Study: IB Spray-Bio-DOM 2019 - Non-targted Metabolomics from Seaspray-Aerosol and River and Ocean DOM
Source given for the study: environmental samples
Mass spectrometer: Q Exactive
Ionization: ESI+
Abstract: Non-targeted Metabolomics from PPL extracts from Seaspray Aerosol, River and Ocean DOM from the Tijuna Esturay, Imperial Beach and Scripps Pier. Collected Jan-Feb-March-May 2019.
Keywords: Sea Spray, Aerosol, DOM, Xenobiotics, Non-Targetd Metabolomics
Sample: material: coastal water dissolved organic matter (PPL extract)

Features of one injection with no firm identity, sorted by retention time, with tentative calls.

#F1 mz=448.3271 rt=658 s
abundant (over 33%) | 227.2010 [C14H27O2+] 243.1596 [C13H23O4+]
less abundant (8 to 33%) | 121.1013 [C9H13+] 139.1120 [C9H15O+] 185.1539 [C11H21O2+] 229.1438 [C12H21O4+]
low abundance (up to 8%) | 81.0701 [C6H9+] 83.0859 [C6H11+] 85.1013 89.0598 [C4H9O2+] 93.0701 [C7H9+] 95.0858 [C7H11+] 97.0649 97.1013 [C7H13+] 107.0855 [C8H11+] 109.1013 [C8H13+] 123.1166 [C9H15+] 125.0964 [C8H13O+] 135.1168 149.0233 149.0958 271.2265
What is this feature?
Best ion formula, uncertain: C23H46NO7+. Confidence 0.57.

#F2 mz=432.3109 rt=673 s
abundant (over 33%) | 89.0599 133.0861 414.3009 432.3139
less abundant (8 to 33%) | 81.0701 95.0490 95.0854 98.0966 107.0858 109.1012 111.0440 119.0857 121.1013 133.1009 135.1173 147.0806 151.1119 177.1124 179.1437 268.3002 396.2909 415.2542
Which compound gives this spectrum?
Neutral losses: H2O to 414.3009, 2 H2O to 396.2909. Fragments with one fitting formula: 151.1119 C10H15O+, 135.1173 C10H15+, 121.1013 C9H13+, 119.0857 C9H11+, 111.0440 C6H7O2+, 109.1012 C8H13+, 107.0858 C8H11+, 98.0966 C6H12N+, 95.0854 C7H11+, 95.0490 C6H7O+, 89.0599 C4H9O2+, 81.0701 C6H9+. Commonly read as 89.0599 (polyethylene glycol unit), though other structures fit.

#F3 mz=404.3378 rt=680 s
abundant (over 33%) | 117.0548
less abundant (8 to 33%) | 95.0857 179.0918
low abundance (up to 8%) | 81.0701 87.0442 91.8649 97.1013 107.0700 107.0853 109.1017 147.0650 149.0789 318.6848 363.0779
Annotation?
Formula candidates: C22H46NO5+ (score 0.69, explains 80%). If C22H46NO5+: fragment formulas: 179.0918 C7H15O5+, 147.0650 C6H11O4+, 117.0548 C5H9O3+, 109.1017 C8H13+, 107.0853 C8H11+, 107.0700 C4H11O3+, 97.1013 C7H13+, 95.0857 C7H11+, 87.0442 C4H7O2+, 81.0701 C6H9+.

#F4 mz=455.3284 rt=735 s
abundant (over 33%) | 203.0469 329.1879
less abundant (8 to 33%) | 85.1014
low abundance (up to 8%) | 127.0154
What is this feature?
Fragments with one fitting formula: 85.1014 C6H13+. Formula candidates: C26H48O4P+ (score 0.42, explains 96%).

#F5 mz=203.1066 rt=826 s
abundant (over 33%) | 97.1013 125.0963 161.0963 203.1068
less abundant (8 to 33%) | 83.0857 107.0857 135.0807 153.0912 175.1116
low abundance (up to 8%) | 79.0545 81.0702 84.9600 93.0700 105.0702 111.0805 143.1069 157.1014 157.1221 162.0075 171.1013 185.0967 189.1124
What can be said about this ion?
Composition C13H15O2+; not identified further.
